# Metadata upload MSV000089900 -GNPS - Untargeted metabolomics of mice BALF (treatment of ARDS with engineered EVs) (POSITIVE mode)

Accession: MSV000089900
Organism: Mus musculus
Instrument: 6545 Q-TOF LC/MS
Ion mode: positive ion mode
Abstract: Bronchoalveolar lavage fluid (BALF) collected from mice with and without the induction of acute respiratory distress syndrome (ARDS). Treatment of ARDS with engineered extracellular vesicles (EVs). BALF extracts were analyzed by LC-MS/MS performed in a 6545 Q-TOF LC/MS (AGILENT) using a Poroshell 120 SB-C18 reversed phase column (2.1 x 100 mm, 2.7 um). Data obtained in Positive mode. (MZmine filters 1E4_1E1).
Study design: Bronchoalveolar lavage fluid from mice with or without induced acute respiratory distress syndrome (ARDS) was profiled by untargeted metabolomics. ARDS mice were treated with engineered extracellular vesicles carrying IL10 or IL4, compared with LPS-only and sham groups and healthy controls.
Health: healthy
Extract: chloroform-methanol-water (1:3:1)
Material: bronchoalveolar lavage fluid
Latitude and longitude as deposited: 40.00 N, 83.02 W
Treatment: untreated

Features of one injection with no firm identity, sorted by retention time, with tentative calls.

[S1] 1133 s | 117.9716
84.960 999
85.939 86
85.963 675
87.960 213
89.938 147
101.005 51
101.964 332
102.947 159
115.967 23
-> Reads as inorganic or metal-containing ion.

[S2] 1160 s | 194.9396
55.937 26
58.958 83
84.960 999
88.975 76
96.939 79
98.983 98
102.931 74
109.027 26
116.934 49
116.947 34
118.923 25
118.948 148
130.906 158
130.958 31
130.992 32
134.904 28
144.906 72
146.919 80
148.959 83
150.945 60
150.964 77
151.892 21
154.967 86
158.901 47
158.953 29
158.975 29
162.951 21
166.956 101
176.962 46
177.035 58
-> Reads as inorganic or metal-containing ion.

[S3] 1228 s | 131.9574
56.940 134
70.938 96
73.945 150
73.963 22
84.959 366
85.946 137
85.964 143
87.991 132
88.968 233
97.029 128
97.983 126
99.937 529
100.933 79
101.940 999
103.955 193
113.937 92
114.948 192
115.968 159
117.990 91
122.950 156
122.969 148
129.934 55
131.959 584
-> Reads as inorganic or metal-containing ion.

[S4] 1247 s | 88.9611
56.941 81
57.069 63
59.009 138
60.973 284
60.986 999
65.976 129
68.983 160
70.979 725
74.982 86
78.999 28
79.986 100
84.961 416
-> Reads as inorganic or metal-containing ion.

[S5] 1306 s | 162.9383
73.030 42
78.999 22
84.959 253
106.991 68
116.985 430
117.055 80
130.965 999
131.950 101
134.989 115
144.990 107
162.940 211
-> Reads as inorganic or metal-containing ion.

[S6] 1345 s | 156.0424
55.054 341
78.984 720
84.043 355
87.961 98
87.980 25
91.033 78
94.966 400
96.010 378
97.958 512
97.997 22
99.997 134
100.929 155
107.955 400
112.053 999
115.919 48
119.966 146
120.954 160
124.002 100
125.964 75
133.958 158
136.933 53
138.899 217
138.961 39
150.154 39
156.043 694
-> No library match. Formula: undetermined. Losses from the precursor: CO2 to 112.053.

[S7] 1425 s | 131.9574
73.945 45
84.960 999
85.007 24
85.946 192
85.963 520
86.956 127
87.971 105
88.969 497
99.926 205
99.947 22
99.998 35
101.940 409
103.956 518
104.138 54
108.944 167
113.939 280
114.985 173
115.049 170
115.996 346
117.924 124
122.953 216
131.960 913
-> Reads as inorganic or metal-containing ion.

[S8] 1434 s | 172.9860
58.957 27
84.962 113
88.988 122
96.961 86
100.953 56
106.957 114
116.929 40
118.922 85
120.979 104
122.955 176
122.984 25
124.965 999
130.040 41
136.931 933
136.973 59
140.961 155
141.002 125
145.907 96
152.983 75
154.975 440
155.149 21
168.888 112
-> Reads as inorganic or metal-containing ion.

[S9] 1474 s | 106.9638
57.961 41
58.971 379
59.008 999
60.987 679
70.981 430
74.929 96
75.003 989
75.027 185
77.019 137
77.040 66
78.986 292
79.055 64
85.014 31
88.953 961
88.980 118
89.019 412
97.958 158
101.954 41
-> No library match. Formula: undetermined. Losses from the precursor: H2O to 88.953.
